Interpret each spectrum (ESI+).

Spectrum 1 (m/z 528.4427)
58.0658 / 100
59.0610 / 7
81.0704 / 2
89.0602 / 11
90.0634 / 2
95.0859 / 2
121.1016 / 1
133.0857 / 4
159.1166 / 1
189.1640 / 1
Fragments with one fitting formula: 89.0602 C4H9O2+, 59.0610 C2H7N2+, 58.0658 C3H8N+. RT = 8.8 min

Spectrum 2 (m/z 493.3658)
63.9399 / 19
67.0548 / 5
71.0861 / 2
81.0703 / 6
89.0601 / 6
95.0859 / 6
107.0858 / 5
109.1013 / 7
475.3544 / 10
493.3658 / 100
Fragments with one fitting formula: 109.1013 C8H13+, 107.0858 C8H11+, 95.0859 C7H11+, 89.0601 C4H9O2+, 81.0703 C6H9+, 71.0861 C5H11+, 67.0548 C5H7+. RT = 8.9 min

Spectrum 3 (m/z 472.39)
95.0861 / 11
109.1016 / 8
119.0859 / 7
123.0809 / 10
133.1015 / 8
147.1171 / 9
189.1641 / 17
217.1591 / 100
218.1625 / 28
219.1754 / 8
Fragments with one fitting formula: 123.0809 C8H11O+, 119.0859 C9H11+, 109.1016 C8H13+, 95.0861 C7H11+. RT = 8.9 min

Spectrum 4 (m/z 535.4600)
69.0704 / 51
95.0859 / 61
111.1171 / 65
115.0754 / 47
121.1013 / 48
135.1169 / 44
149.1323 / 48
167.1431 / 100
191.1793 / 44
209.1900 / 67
Fragments with one fitting formula: 167.1431 C11H19O+, 149.1323 C11H17+, 115.0754 C6H11O2+, 111.1171 C8H15+, 95.0859 C7H11+, 69.0704 C5H9+. RT = 9.0 min

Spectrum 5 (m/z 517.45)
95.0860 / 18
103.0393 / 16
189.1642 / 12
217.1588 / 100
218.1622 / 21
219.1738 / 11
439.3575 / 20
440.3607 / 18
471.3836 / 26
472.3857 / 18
Fragments with one fitting formula: 103.0393 C4H7O3+, 95.0860 C7H11+. RT = 9.0 min

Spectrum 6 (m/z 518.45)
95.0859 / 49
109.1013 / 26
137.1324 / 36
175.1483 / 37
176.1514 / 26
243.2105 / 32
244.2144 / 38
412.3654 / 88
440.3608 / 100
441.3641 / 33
Fragments with one fitting formula: 137.1324 C10H17+, 109.1013 C8H13+, 95.0859 C7H11+. RT = 8.8 min

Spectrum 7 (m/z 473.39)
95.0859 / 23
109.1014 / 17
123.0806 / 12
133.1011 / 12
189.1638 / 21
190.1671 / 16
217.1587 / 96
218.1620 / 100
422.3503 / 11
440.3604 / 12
Tentative composition C31H51O3+. What was isolated is the M+2 isotope of that ion. Confidence 0.71. RT = 8.9 min

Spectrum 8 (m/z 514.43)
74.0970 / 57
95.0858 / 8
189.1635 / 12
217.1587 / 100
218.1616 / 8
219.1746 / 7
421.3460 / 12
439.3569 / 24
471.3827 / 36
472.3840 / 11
Fragments with one fitting formula: 95.0858 C7H11+, 74.0970 C4H12N+. RT = 8.9 min

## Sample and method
Species: Euphorbiaceae
MS platform: Q-Exactive Plus
Preparation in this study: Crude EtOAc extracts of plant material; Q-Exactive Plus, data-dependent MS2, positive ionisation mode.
Material: plant crude extract
Setting: New Caledonia
Method: Q-Exactive Plus, ddMS2, positive mode
Extract: ethyl acetate
Project: New Caledonian Euphorbiaceae part1
